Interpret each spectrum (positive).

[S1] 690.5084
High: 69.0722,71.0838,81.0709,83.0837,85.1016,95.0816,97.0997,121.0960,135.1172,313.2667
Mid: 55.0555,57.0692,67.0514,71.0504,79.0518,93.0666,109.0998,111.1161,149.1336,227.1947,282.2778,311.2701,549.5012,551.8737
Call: Ion formula C37H73NO8P+; adduct and structure open. Elutes at 30.1 min.

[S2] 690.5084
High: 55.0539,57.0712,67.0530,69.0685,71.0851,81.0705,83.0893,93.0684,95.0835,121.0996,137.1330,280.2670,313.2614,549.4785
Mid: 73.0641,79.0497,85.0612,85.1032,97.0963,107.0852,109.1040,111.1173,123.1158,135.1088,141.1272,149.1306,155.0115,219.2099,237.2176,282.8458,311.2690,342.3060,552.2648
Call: Ion formula C37H73NO8P+; adduct and structure open. A better scan would help confirm this. Elutes at 29.7 min.

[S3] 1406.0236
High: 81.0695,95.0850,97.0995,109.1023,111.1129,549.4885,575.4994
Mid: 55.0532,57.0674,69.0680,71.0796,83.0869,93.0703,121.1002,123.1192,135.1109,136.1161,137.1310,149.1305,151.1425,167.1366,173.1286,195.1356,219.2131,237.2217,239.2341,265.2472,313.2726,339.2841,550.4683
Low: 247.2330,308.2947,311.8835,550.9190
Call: Ion formula C74H148N2NaO16P2+; adduct and structure open. Another ion of the same compound would help confirm this. Elutes at 33.9 min.

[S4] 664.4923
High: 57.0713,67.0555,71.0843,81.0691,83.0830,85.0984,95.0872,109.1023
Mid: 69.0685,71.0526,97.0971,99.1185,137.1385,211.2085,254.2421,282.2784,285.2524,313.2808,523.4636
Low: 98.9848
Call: Ion formula C35H71NO8P+; adduct and structure open. A better scan would help confirm this. Elutes at 34.1 min.

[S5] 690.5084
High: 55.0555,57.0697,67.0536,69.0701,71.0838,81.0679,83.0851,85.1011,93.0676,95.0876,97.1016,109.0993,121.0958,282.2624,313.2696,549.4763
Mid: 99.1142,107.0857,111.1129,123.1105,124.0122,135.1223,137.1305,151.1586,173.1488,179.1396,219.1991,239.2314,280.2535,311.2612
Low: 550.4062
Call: Ion formula C37H73NO8P+; adduct and structure open. A better scan would help confirm this. Much of the strong signal is not assigned to this ion. Elutes at 29.9 min.

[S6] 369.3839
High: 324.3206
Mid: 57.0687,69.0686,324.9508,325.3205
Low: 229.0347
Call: Ion formula C23H49N2O+; adduct and structure open. A better scan would help confirm this. Much of the strong signal is not assigned to this ion. Elutes at 30.0 min.

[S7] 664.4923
High: 57.0702 [C4H9+],71.0839,81.0699 [C6H9+],85.1006 [C6H13+],95.0854 [C7H11+],109.1003 [C8H13+]
Mid: 69.0690 [C5H9+],71.0492 [C4H7O+],83.0828,211.1975,239.2234,243.1787,254.2475 [C16H32NO+],282.2732,285.2425 [C17H33O3+],313.2673,523.4697 [C33H63O4+]
Low: 68.0509,97.0989,99.1167 [C7H15+],255.2724
Call: Ion formula C35H71NO8P+; adduct and structure open. Class: Glycerophospholipids. Confidence 0.99. Elutes at 33.9 min.

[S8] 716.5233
High: 55.0545 [C4H7+],69.0690 [C5H9+],79.0551 [C6H7+],81.0710,83.0828,95.0863 [C7H11+],97.1005 [C7H13+],109.0988,121.0999 [C9H13+]
Mid: 57.0704 [C4H9+],67.0547 [C5H7+],71.0490 [C4H7O+],71.0849 [C5H11+],85.1040,93.0659,97.0619,107.0835,111.1169 [C8H15+],123.1180,135.1075,137.1304,139.1475 [C10H19+],149.1268,265.2491,280.2638 [C18H34NO+],308.3007,575.5010 [C37H67O4+]
Low: 84.0361,125.1305,127.1081,151.1452,163.1410,205.1874,237.2290,247.2481,311.2831
Call: Likely formula C39H74NO8P ([M+H]+, ion C39H75NO8P+). Class: Glycerophospholipids. Confidence 0.79. Elutes at 33.8 min.

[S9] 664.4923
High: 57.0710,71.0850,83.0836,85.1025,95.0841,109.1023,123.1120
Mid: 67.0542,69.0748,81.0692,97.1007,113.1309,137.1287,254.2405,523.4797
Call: Ion formula C35H71NO8P+; adduct and structure open. A better scan would help confirm this. Elutes at 29.6 min.

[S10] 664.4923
High: 57.0700 [C4H9+],71.0847 [C5H11+],81.0678,85.1006 [C6H13+],95.0810,109.1023
Mid: 69.0681,83.0879,123.1137,151.1458,165.1660,193.1978,254.2505,282.2733,285.2363,313.2744 [C19H37O3+],523.4739 [C33H63O4+]
Low: 62.0573,137.1302,184.0921,221.2341,523.5472
Call: Ion formula C35H71NO8P+; adduct and structure open. Class: Glycerophospholipids. A better scan would help confirm this. Confidence 0.97. Elutes at 33.9 min.

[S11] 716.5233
High: 55.0536 [C4H7+],67.0545 [C5H7+],69.0684,71.0847 [C5H11+],81.0701 [C6H9+],83.0863 [C6H11+],93.0659,95.0845 [C7H11+],97.1005 [C7H13+],121.0970,135.1189,280.2624 [C18H34NO+],575.5099
Mid: 57.0285,57.0673,57.0823,77.0439,79.0476,85.1043,107.0844 [C8H11+],109.1008 [C8H13+],111.0764,111.1118,125.1419,149.1263,163.1454,177.1660,219.2061,237.2133,308.2820,339.2883 [C21H39O3+]
Low: 139.1052
Call: Likely formula C39H74NO8P ([M+H]+, ion C39H75NO8P+). Class: Glycerophospholipids. Confidence 0.79. Elutes at 34.1 min.

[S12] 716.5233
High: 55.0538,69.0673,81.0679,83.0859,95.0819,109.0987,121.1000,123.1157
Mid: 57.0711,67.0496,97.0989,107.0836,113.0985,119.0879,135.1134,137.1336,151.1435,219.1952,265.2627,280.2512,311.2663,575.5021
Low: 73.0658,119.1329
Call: Ion formula C39H75NO8P+; adduct and structure open. A better scan would help confirm this. Much of the strong signal is not assigned to this ion. Elutes at 29.8 min.

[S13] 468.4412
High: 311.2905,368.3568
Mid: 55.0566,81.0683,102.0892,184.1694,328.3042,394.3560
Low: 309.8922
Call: Tentative composition C29H58NO3+. A better scan would help confirm this. Much of the strong signal is not assigned to this ion. Elutes at 31.3 min.

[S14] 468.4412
High: 57.0672,62.0614,102.0899 [C5H12NO+],311.2915 [C20H39O2+],368.3540 [C23H46NO2+]
Mid: 83.0886,88.0742,111.1152,328.3147
Low: 313.2415,368.8770
Call: Tentative composition C29H58NO3+. This spectrum alone may not be enough to confirm it. Confidence 0.59. Elutes at 31.5 min.

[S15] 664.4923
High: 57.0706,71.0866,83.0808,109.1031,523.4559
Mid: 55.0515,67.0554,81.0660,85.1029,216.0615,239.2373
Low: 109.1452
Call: Ion formula C35H71NO8P+; adduct and structure open. A better scan would help confirm this. Elutes at 33.6 min.

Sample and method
Organism: Vibrio cholerae
Mass spectrometer: 6530A Q-TOF LC/MS
Run details: medium: Lysogeny Broth; strain: O1 El Tor A1552 smooth variant
Title: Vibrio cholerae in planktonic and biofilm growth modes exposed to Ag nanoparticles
